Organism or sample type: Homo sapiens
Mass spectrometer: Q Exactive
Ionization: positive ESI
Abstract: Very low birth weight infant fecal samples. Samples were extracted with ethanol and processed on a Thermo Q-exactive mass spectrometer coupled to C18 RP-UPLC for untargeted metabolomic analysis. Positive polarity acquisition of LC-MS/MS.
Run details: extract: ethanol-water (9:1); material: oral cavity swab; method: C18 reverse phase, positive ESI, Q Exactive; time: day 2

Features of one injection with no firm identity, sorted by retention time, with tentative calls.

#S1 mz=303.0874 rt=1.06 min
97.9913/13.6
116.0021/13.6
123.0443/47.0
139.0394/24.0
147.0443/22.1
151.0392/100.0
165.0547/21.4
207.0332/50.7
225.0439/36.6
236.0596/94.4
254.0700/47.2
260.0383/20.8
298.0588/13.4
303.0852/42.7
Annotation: The ion is C16H15O6+. Some main peaks are unassigned, so the spectrum may be mixed.

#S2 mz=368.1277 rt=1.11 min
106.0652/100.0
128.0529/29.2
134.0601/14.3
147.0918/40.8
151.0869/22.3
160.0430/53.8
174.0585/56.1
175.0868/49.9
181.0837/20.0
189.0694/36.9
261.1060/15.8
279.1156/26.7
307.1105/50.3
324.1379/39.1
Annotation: Likely formula C16H21N3O5S ([M+H]+, ion C16H22N3O5S+). Likely class: Carboxylic acids and derivatives.
Peak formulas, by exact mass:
106.0652 = C7H8N+
128.0529 = C6H10NS+
134.0601 = C8H8NO+
147.0918 = C9H11N2+
151.0869 = C8H11N2O+
160.0430 = C6H10NO2S+
174.0585 = C7H12NO2S+
175.0868 = C10H11N2O+
181.0837 = C8H11N3O2+•
261.1060 = C14H17N2OS+
279.1156 = C14H19N2O2S+ (C2H3NO3 lost)
307.1105 = C15H19N2O3S+ (CH3NO2 lost)
324.1379 = C15H22N3O3S+ (CO2 lost)
Possible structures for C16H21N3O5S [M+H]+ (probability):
CC1(C)SC(C(NC(=O)C(N)c2ccccc2)C(=O)O)NC1C(=O)O (0.43)
CC(C)(S)C(N=CC(NC(=O)C(N)c1ccccc1)C(=O)O)C(=O)O (in silico) (0.03)
none of these (0.54)

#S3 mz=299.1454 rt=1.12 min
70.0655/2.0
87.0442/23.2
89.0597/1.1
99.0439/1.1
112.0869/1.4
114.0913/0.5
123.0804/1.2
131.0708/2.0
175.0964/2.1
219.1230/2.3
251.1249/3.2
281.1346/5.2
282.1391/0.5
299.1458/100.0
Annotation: Neutral losses: H2O to 281.1346. Small ions: 131.0708 C6H11O3+, 87.0442 C4H7O2+, 70.0655 C4H8N+. Formula candidates: C10H23N2O8+, score 0.24; C13H24NaO6+, score 0.11. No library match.

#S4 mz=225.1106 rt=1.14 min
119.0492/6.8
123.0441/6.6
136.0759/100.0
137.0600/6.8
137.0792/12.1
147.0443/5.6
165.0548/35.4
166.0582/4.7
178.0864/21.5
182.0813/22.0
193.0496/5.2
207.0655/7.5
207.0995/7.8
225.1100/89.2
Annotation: Ion formula probably C10H18NaO4+. A better scan would help confirm this. Some main peaks are unassigned, so the spectrum may be mixed.

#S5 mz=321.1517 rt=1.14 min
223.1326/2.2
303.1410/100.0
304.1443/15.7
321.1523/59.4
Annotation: Neutral losses: H2O to 303.1410. No formula scored well. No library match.

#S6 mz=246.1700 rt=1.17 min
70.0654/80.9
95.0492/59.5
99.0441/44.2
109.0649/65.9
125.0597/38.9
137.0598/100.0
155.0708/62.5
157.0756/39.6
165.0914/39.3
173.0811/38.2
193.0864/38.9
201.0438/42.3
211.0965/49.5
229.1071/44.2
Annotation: Ion formula probably C12H24NO4+.
Peak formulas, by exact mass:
95.0492 = C6H7O+
99.0441 = C5H7O2+
109.0649 = C7H9O+
125.0597 = C7H9O2+
165.0914 = C10H13O2+ (C2H11NO2 lost)
173.0811 = C8H13O4+ (C4H11N lost)

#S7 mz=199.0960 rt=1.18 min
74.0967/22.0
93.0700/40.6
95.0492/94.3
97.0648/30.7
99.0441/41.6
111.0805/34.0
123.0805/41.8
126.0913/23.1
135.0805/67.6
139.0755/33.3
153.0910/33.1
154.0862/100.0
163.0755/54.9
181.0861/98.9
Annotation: Likely formula C10H14O4 ([M+H]+, ion C10H15O4+).
Peak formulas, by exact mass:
93.0700 = C7H9+
95.0492 = C6H7O+
97.0648 = C6H9O+
99.0441 = C5H7O2+
111.0805 = C7H11O+ (C3H4O3 lost)
135.0805 = C9H11O+ (CH2O2 + H2O lost)
139.0755 = C8H11O2+ (C2H4O2 lost)
153.0910 = C9H13O2+ (CH2O2 lost)
163.0755 = C10H11O2+ (2 H2O lost)
181.0861 = C10H13O3+ (H2O lost)

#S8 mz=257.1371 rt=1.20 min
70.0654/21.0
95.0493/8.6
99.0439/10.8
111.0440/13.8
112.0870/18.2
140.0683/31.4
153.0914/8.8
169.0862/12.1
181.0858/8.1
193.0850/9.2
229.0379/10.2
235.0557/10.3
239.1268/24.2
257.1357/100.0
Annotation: Neutral losses: H2O to 239.1268. Small ions: 70.0654 C4H8N+. Commonly read as 70.0654 (proline immonium), though other structures fit. No formula scored well. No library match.

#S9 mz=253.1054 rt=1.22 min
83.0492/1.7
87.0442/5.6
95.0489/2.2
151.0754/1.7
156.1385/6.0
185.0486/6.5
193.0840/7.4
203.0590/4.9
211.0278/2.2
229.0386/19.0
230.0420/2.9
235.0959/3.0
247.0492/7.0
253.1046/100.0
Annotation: Likely formula C11H18O5 ([M+Na]+, ion C11H18NaO5+).

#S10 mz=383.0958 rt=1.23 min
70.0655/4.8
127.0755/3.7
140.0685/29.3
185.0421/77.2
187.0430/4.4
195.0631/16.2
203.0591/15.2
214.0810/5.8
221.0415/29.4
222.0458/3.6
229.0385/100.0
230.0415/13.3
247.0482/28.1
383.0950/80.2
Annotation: The ion is C15H20NaO10+. A better scan would help confirm this.

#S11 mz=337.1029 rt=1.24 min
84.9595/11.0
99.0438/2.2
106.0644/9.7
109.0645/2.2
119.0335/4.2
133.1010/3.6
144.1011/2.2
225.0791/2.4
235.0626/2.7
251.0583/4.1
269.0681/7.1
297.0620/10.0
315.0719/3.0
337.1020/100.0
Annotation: Small ions: 133.1010 C10H13+, 106.0644 C7H8N+. No formula scored well. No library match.

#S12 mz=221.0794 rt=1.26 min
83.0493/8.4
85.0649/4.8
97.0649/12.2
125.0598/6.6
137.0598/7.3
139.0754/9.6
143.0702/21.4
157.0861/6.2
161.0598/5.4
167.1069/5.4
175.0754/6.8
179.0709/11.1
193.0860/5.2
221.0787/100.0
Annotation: Ion formula probably C10H14NaO4+.
Peak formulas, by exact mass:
83.0493 = C5H7O+
85.0649 = C5H9O+
97.0649 = C6H9O+
125.0598 = C7H9O2+ (C3H5NaO2 lost)
137.0598 = C8H9O2+ (C2H5NaO2 lost)
139.0754 = C8H11O2+ (C2H3NaO2 lost)
143.0702 = C7H11O3+ (C3H3NaO lost)
157.0861 = C8H13O3+ (C2HNaO lost)
161.0598 = C10H9O2+ (H5NaO2 lost)
179.0709 = C10H11O3+ (H3NaO lost)
221.0787 = C10H14NaO4+ precursor
Possible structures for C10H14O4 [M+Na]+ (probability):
3,4-diacetylhexane-2,5-dione, CC(=O)C(C(C)=O)C(C(C)=O)C(C)=O (0.10)
none of these (0.90)

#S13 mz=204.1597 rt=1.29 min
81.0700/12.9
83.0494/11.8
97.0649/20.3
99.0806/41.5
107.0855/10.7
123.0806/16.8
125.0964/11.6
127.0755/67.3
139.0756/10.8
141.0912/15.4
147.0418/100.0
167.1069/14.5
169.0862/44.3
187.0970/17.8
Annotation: Likely formula C10H18O3 ([M+NH4]+, ion C10H22NO3+).
Peak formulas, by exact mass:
81.0700 = C6H9+
83.0494 = C5H7O+
97.0649 = C6H9O+
99.0806 = C6H11O+
107.0855 = C8H11+ (C2H11NO3 lost)
125.0964 = C8H13O+ (C2H9NO2 lost)
127.0755 = C7H11O2+ (C3H11NO lost)
141.0912 = C8H13O2+ (C2H9NO lost)

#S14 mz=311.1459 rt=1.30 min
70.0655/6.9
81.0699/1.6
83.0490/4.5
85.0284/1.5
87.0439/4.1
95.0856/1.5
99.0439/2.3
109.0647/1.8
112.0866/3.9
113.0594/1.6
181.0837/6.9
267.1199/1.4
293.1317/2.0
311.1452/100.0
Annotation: Formula candidates: C12H19N6O4+, score 0.63. Top candidate: [M+H]+ of C12H18N6O4. Assuming C12H19N6O4+: fragments: 267.1199 C10H15N6O3+, 181.0837 C6H9N6O+, 113.0594 C6H9O2+, 112.0866 C5H10N3+, 109.0647 C7H9O+, 99.0439 C5H7O2+, 95.0856 C7H11+, 87.0439 C4H7O2+, 85.0284 C4H5O2+, 83.0490 C5H7O+, 81.0699 C6H9+, 70.0655 C4H8N+. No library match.

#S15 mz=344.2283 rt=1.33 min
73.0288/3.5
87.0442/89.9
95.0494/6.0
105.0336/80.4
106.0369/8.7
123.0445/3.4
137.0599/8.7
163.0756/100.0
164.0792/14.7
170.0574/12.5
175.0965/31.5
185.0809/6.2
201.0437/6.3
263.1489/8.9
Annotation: Likely heptaethylene glycol, OCCOCCOCCOCCOCCOCCOCCO (C14H30O8, [M+NH4]+).
Peak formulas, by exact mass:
87.0442 = C4H7O2+
95.0494 = C6H7O+
105.0336 = C7H5O+
137.0599 = C8H9O2+
163.0756 = C10H11O2+
170.0574 = C8H10O4+•
175.0965 = C8H15O4+
185.0809 = C9H13O4+
263.1489 = C12H23O6+ (C2H11NO2 lost)
Possible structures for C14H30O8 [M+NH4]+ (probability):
heptaethylene glycol, OCCOCCOCCOCCOCCOCCOCCO (0.71)
none of these (0.29)
